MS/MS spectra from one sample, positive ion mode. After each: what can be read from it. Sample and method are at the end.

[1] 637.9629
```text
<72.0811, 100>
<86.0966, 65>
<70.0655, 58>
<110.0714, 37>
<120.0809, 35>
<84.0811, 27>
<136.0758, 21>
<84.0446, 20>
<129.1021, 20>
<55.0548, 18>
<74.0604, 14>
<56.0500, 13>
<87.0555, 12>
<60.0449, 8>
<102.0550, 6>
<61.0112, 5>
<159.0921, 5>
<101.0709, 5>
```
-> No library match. Formula: undetermined. Low-mass fragments fit 159.0921 C10H11N2+, 110.0714 C5H8N3+, 102.0550 C4H8NO2+, 101.0709 C4H9N2O+, 87.0555 C3H7N2O+, 86.0966 C5H12N+, 84.0811 C5H10N+, 84.0446 C4H6NO+, 74.0604 C3H8NO+, 72.0811 C4H10N+, 70.0655 C4H8N+, 60.0449 C2H6NO+, 56.0500 C3H6N+, 55.0548 C4H7+. Elutes at 4.0 min.

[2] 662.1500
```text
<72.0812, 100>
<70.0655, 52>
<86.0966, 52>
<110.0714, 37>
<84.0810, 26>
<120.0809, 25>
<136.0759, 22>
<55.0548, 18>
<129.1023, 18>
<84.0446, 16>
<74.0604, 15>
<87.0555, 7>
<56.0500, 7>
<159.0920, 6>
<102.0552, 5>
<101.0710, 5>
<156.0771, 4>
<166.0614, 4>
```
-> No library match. Formula: undetermined. Low-mass fragments fit 159.0920 C10H11N2+, 110.0714 C5H8N3+, 102.0552 C4H8NO2+, 87.0555 C3H7N2O+, 86.0966 C5H12N+, 84.0810 C5H10N+, 84.0446 C4H6NO+, 74.0604 C3H8NO+, 72.0812 C4H10N+, 70.0655 C4H8N+, 56.0500 C3H6N+, 55.0548 C4H7+. Elutes at 4.0 min.

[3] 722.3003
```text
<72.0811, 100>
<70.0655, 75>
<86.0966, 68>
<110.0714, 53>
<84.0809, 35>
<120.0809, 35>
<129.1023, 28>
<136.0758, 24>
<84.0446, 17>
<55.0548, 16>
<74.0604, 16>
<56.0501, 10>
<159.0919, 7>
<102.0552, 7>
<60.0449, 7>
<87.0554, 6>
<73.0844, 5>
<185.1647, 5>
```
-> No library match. Formula: undetermined. Low-mass fragments fit 159.0919 C10H11N2+, 110.0714 C5H8N3+, 102.0552 C4H8NO2+, 87.0554 C3H7N2O+, 86.0966 C5H12N+, 84.0809 C5H10N+, 84.0446 C4H6NO+, 74.0604 C3H8NO+, 72.0811 C4H10N+, 70.0655 C4H8N+, 60.0449 C2H6NO+, 56.0501 C3H6N+, 55.0548 C4H7+. Elutes at 4.1 min.

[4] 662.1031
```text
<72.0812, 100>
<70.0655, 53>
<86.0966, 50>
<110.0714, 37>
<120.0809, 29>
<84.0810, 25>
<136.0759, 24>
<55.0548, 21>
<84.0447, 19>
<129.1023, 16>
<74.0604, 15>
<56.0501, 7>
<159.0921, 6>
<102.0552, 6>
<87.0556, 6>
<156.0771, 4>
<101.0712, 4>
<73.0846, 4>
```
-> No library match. Formula: undetermined. Low-mass fragments fit 159.0921 C10H11N2+, 110.0714 C5H8N3+, 102.0552 C4H8NO2+, 87.0556 C3H7N2O+, 86.0966 C5H12N+, 84.0810 C5H10N+, 84.0447 C4H6NO+, 74.0604 C3H8NO+, 72.0812 C4H10N+, 70.0655 C4H8N+, 56.0501 C3H6N+, 55.0548 C4H7+. Elutes at 4.2 min.

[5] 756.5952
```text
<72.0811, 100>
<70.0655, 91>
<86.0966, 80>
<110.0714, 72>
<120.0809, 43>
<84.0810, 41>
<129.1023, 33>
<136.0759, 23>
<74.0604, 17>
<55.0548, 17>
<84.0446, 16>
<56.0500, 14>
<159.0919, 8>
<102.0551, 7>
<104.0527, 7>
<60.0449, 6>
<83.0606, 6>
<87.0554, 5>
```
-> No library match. Formula: undetermined. Low-mass fragments fit 159.0919 C10H11N2+, 110.0714 C5H8N3+, 102.0551 C4H8NO2+, 87.0554 C3H7N2O+, 86.0966 C5H12N+, 84.0810 C5H10N+, 84.0446 C4H6NO+, 83.0606 C4H7N2+, 74.0604 C3H8NO+, 72.0811 C4H10N+, 70.0655 C4H8N+, 60.0449 C2H6NO+, 56.0500 C3H6N+, 55.0548 C4H7+. Elutes at 4.2 min.

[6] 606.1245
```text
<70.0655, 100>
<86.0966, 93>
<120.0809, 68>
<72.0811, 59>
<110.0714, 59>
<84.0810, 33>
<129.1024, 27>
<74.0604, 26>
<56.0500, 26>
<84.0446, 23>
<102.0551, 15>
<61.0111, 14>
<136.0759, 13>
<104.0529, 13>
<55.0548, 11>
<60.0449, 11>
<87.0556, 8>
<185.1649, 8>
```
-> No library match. Formula: undetermined. Low-mass fragments fit 110.0714 C5H8N3+, 102.0551 C4H8NO2+, 87.0556 C3H7N2O+, 86.0966 C5H12N+, 84.0810 C5H10N+, 84.0446 C4H6NO+, 74.0604 C3H8NO+, 72.0811 C4H10N+, 70.0655 C4H8N+, 60.0449 C2H6NO+, 56.0500 C3H6N+, 55.0548 C4H7+. Elutes at 4.0 min.

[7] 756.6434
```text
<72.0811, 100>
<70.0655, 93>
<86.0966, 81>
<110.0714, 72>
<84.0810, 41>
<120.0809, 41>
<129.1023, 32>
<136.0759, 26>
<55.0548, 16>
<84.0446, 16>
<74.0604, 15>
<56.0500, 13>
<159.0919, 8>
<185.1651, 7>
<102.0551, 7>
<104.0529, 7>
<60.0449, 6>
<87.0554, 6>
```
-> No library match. Formula: undetermined. Low-mass fragments fit 159.0919 C10H11N2+, 110.0714 C5H8N3+, 102.0551 C4H8NO2+, 87.0554 C3H7N2O+, 86.0966 C5H12N+, 84.0810 C5H10N+, 84.0446 C4H6NO+, 74.0604 C3H8NO+, 72.0811 C4H10N+, 70.0655 C4H8N+, 60.0449 C2H6NO+, 56.0500 C3H6N+, 55.0548 C4H7+. Elutes at 4.0 min.

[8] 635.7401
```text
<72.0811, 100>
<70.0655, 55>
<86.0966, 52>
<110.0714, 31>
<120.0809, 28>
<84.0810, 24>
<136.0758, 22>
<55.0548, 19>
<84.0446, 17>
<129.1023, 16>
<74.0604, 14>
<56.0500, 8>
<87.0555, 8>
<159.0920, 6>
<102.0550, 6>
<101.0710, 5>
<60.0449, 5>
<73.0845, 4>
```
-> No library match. Formula: undetermined. Low-mass fragments fit 159.0920 C10H11N2+, 110.0714 C5H8N3+, 102.0550 C4H8NO2+, 101.0710 C4H9N2O+, 87.0555 C3H7N2O+, 86.0966 C5H12N+, 84.0810 C5H10N+, 84.0446 C4H6NO+, 74.0604 C3H8NO+, 72.0811 C4H10N+, 70.0655 C4H8N+, 56.0500 C3H6N+, 55.0548 C4H7+. Elutes at 3.9 min.

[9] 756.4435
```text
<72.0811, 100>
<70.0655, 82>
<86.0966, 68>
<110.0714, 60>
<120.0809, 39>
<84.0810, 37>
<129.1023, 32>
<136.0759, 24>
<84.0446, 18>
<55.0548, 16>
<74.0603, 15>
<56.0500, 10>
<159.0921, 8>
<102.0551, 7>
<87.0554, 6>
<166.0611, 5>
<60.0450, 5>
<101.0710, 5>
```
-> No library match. Ranked ion formulas (unconfirmed): C41H62N3O10+ (100% of fragment height). Low-mass fragments fit 159.0921 C10H11N2+, 110.0714 C5H8N3+, 102.0551 C4H8NO2+, 87.0554 C3H7N2O+, 86.0966 C5H12N+, 84.0810 C5H10N+, 84.0446 C4H6NO+, 74.0603 C3H8NO+, 72.0811 C4H10N+, 70.0655 C4H8N+, 60.0450 C2H6NO+, 56.0500 C3H6N+, 55.0548 C4H7+. Elutes at 4.1 min.

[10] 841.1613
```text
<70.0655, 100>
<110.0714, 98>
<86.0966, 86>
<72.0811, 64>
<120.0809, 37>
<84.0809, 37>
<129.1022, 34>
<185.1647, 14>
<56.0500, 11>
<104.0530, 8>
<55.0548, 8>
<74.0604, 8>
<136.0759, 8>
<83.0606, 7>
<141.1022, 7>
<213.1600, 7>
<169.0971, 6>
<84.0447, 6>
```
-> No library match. Formula: undetermined. Low-mass fragments fit 169.0971 C8H13N2O2+, 141.1022 C7H13N2O+, 110.0714 C5H8N3+, 86.0966 C5H12N+, 84.0809 C5H10N+, 84.0447 C4H6NO+, 83.0606 C4H7N2+, 74.0604 C3H8NO+, 72.0811 C4H10N+, 70.0655 C4H8N+, 56.0500 C3H6N+. Elutes at 4.1 min.

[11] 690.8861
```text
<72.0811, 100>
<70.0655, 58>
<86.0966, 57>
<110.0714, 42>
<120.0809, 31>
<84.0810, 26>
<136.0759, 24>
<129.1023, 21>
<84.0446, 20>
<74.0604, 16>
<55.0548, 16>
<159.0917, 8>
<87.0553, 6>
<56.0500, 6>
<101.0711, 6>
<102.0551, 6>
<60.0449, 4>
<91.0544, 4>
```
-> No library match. Formula: undetermined. Low-mass fragments fit 159.0917 C10H11N2+, 110.0714 C5H8N3+, 102.0551 C4H8NO2+, 101.0711 C4H9N2O+, 87.0553 C3H7N2O+, 86.0966 C5H12N+, 84.0810 C5H10N+, 84.0446 C4H6NO+, 74.0604 C3H8NO+, 72.0811 C4H10N+, 70.0655 C4H8N+, 56.0500 C3H6N+, 55.0548 C4H7+. Elutes at 4.1 min.

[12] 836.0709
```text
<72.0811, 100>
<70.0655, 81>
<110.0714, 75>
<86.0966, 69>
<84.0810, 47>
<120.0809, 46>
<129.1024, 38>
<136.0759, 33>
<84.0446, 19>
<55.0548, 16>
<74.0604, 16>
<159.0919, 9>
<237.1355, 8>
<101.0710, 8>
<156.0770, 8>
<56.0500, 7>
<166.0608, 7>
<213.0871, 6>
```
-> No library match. Formula: undetermined. Low-mass fragments fit 159.0919 C10H11N2+, 156.0770 C6H10N3O2+, 110.0714 C5H8N3+, 101.0710 C4H9N2O+, 86.0966 C5H12N+, 84.0810 C5H10N+, 84.0446 C4H6NO+, 74.0604 C3H8NO+, 72.0811 C4H10N+, 70.0655 C4H8N+, 56.0500 C3H6N+, 55.0548 C4H7+. Elutes at 4.1 min.

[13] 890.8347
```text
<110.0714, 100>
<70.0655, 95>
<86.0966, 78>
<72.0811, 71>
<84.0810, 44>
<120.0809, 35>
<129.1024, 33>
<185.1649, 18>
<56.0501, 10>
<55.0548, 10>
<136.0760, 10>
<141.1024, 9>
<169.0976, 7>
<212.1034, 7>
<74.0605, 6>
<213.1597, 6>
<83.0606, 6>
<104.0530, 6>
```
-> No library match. Formula: undetermined. Low-mass fragments fit 169.0976 C8H13N2O2+, 141.1024 C7H13N2O+, 110.0714 C5H8N3+, 86.0966 C5H12N+, 84.0810 C5H10N+, 83.0606 C4H7N2+, 74.0605 C3H8NO+, 72.0811 C4H10N+, 70.0655 C4H8N+, 56.0501 C3H6N+, 55.0548 C4H7+. Elutes at 4.1 min.

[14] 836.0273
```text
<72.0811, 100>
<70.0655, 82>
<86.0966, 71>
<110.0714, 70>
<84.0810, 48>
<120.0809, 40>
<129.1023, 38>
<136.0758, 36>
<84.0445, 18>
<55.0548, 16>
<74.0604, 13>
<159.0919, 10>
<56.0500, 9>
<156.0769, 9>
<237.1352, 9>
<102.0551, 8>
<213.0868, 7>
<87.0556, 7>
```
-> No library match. Formula: undetermined. Low-mass fragments fit 159.0919 C10H11N2+, 156.0769 C6H10N3O2+, 110.0714 C5H8N3+, 102.0551 C4H8NO2+, 87.0556 C3H7N2O+, 86.0966 C5H12N+, 84.0810 C5H10N+, 84.0445 C4H6NO+, 74.0604 C3H8NO+, 72.0811 C4H10N+, 70.0655 C4H8N+, 56.0500 C3H6N+, 55.0548 C4H7+. Elutes at 4.1 min.

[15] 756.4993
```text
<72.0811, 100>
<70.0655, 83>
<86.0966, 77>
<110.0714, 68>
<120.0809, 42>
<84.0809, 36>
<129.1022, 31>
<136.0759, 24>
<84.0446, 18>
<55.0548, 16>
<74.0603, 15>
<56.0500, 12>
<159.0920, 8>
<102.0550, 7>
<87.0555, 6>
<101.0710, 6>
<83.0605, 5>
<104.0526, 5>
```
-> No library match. Ranked ion formulas (unconfirmed): C39H70N3O11+ (98% of fragment height). Low-mass fragments fit 159.0920 C10H11N2+, 110.0714 C5H8N3+, 102.0550 C4H8NO2+, 101.0710 C4H9N2O+, 87.0555 C3H7N2O+, 86.0966 C5H12N+, 84.0809 C5H10N+, 84.0446 C4H6NO+, 83.0605 C4H7N2+, 74.0603 C3H8NO+, 72.0811 C4H10N+, 70.0655 C4H8N+, 56.0500 C3H6N+, 55.0548 C4H7+. Elutes at 4.0 min.

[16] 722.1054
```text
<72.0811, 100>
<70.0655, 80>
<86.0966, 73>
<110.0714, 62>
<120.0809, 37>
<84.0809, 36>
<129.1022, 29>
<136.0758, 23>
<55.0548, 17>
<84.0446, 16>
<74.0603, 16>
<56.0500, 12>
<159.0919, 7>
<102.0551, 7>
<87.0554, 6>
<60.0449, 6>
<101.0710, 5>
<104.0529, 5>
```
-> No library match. Formula: undetermined. Low-mass fragments fit 159.0919 C10H11N2+, 110.0714 C5H8N3+, 102.0551 C4H8NO2+, 101.0710 C4H9N2O+, 87.0554 C3H7N2O+, 86.0966 C5H12N+, 84.0809 C5H10N+, 84.0446 C4H6NO+, 74.0603 C3H8NO+, 72.0811 C4H10N+, 70.0655 C4H8N+, 60.0449 C2H6NO+, 56.0500 C3H6N+, 55.0548 C4H7+. Elutes at 3.9 min.

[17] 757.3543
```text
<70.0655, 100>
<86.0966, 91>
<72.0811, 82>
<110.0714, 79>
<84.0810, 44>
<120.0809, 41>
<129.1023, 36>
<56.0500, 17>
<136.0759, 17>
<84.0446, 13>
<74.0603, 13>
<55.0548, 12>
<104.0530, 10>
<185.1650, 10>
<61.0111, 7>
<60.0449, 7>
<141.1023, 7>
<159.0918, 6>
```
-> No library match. Formula: undetermined. Low-mass fragments fit 159.0918 C10H11N2+, 141.1023 C7H13N2O+, 110.0714 C5H8N3+, 86.0966 C5H12N+, 84.0810 C5H10N+, 84.0446 C4H6NO+, 74.0603 C3H8NO+, 72.0811 C4H10N+, 70.0655 C4H8N+, 60.0449 C2H6NO+, 56.0500 C3H6N+, 55.0548 C4H7+. Elutes at 4.2 min.

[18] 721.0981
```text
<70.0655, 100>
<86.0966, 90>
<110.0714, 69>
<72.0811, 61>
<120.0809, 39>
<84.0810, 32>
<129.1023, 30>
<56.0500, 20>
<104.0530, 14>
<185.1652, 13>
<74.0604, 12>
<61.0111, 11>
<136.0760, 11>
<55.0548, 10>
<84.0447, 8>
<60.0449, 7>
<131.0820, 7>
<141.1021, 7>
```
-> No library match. Formula: undetermined. Low-mass fragments fit 141.1021 C7H13N2O+, 131.0820 C5H11N2O2+, 110.0714 C5H8N3+, 86.0966 C5H12N+, 84.0810 C5H10N+, 84.0447 C4H6NO+, 74.0604 C3H8NO+, 72.0811 C4H10N+, 70.0655 C4H8N+, 60.0449 C2H6NO+, 56.0500 C3H6N+, 55.0548 C4H7+. Elutes at 4.2 min.

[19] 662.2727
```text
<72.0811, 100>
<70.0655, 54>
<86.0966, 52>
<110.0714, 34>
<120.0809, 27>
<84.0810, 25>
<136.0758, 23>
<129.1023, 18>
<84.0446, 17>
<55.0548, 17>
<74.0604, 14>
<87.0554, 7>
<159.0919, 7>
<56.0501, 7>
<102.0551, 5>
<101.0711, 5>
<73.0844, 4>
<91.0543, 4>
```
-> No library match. Formula: undetermined. Low-mass fragments fit 159.0919 C10H11N2+, 110.0714 C5H8N3+, 102.0551 C4H8NO2+, 101.0711 C4H9N2O+, 87.0554 C3H7N2O+, 86.0966 C5H12N+, 84.0810 C5H10N+, 84.0446 C4H6NO+, 74.0604 C3H8NO+, 72.0811 C4H10N+, 70.0655 C4H8N+, 56.0501 C3H6N+, 55.0548 C4H7+. Elutes at 3.9 min.

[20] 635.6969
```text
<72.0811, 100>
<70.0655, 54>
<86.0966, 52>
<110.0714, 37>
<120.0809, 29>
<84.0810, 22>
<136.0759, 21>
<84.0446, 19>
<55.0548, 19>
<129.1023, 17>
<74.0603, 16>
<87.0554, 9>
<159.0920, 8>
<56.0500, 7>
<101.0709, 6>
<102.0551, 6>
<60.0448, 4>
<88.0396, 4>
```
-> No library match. Formula: undetermined. Low-mass fragments fit 159.0920 C10H11N2+, 110.0714 C5H8N3+, 102.0551 C4H8NO2+, 101.0709 C4H9N2O+, 87.0554 C3H7N2O+, 86.0966 C5H12N+, 84.0810 C5H10N+, 84.0446 C4H6NO+, 74.0603 C3H8NO+, 72.0811 C4H10N+, 70.0655 C4H8N+, 56.0500 C3H6N+, 55.0548 C4H7+. Elutes at 4.1 min.

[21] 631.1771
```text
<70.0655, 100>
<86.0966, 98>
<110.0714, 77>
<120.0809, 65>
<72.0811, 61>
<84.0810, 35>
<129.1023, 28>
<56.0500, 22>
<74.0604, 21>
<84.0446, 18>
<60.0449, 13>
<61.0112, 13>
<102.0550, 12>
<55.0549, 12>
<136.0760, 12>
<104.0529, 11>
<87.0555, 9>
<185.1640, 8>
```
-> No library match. Formula: undetermined. Low-mass fragments fit 110.0714 C5H8N3+, 102.0550 C4H8NO2+, 87.0555 C3H7N2O+, 86.0966 C5H12N+, 84.0810 C5H10N+, 84.0446 C4H6NO+, 74.0604 C3H8NO+, 72.0811 C4H10N+, 70.0655 C4H8N+, 60.0449 C2H6NO+, 56.0500 C3H6N+. Elutes at 4.1 min.

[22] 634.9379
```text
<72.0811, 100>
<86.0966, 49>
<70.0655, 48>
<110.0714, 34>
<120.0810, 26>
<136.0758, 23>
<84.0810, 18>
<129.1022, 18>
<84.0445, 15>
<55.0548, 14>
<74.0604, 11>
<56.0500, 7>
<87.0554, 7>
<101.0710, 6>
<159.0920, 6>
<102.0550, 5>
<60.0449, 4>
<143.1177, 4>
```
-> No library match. Formula: undetermined. Low-mass fragments fit 159.0920 C10H11N2+, 110.0714 C5H8N3+, 101.0710 C4H9N2O+, 87.0554 C3H7N2O+, 86.0966 C5H12N+, 84.0810 C5H10N+, 84.0445 C4H6NO+, 74.0604 C3H8NO+, 72.0811 C4H10N+, 70.0655 C4H8N+, 56.0500 C3H6N+, 55.0548 C4H7+. Elutes at 4.1 min.

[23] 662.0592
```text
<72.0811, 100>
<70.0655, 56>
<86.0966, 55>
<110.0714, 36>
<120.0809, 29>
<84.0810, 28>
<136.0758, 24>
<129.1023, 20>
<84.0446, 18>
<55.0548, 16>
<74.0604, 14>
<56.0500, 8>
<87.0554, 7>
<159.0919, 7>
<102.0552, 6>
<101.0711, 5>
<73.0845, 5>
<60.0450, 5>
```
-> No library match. Formula: undetermined. Low-mass fragments fit 159.0919 C10H11N2+, 110.0714 C5H8N3+, 102.0552 C4H8NO2+, 101.0711 C4H9N2O+, 87.0554 C3H7N2O+, 86.0966 C5H12N+, 84.0810 C5H10N+, 84.0446 C4H6NO+, 74.0604 C3H8NO+, 72.0811 C4H10N+, 70.0655 C4H8N+, 56.0500 C3H6N+, 55.0548 C4H7+. Elutes at 4.0 min.

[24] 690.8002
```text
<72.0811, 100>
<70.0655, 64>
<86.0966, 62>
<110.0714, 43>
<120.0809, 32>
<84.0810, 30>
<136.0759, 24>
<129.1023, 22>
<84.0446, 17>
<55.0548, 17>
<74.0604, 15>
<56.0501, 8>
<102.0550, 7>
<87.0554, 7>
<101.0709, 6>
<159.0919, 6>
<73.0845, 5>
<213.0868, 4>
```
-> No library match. Formula: undetermined. Low-mass fragments fit 159.0919 C10H11N2+, 110.0714 C5H8N3+, 102.0550 C4H8NO2+, 101.0709 C4H9N2O+, 87.0554 C3H7N2O+, 86.0966 C5H12N+, 84.0810 C5H10N+, 84.0446 C4H6NO+, 74.0604 C3H8NO+, 72.0811 C4H10N+, 70.0655 C4H8N+, 56.0501 C3H6N+, 55.0548 C4H7+. Elutes at 4.1 min.

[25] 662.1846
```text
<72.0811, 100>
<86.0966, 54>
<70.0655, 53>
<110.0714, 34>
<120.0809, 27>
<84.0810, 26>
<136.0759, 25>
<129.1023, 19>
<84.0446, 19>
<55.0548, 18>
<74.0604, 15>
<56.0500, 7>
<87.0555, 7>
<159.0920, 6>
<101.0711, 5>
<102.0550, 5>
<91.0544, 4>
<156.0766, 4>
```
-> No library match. Formula: undetermined. Low-mass fragments fit 159.0920 C10H11N2+, 110.0714 C5H8N3+, 102.0550 C4H8NO2+, 101.0711 C4H9N2O+, 87.0555 C3H7N2O+, 86.0966 C5H12N+, 84.0810 C5H10N+, 84.0446 C4H6NO+, 74.0604 C3H8NO+, 72.0811 C4H10N+, 70.0655 C4H8N+, 56.0500 C3H6N+, 55.0548 C4H7+. Elutes at 4.1 min.

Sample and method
Source: Homo sapiens
Mass spectrometer: Q Exactive
Study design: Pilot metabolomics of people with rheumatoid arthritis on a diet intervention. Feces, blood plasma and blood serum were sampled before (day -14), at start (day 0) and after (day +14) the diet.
Material: feces
Treatment: Rox diet
Clinical group: rheumatoid arthritis
Dataset: Pilot Data - Human Rheumatoid arthritis
